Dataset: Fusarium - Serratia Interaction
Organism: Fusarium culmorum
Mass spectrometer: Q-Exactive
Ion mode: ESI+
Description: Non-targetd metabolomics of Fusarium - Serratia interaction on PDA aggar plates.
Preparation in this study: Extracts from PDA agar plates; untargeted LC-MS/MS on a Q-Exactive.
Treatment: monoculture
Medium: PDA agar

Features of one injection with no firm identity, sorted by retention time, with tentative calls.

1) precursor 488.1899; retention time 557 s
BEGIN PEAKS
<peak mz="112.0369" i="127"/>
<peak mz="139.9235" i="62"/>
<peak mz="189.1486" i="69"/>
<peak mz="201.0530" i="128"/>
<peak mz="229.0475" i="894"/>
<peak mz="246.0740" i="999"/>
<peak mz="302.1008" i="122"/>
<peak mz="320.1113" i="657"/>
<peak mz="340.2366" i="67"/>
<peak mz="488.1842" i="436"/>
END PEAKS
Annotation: Formula candidates: C23H31NNaO9+ (76% of fragment height).

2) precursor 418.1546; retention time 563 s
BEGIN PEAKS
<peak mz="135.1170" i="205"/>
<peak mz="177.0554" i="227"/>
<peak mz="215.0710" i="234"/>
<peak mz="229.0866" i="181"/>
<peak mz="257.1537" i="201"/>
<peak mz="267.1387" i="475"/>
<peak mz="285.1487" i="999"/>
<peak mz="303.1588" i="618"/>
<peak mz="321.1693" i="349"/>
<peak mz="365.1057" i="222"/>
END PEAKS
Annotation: By mass alone: 135.1170 C10H15+.

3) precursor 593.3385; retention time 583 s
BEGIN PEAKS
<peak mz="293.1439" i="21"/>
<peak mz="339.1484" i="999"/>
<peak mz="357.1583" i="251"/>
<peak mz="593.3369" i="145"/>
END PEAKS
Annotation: Formula candidates: C29H55O8P2+ (95% of fragment height); C38H45N2O4+ (87% of fragment height).
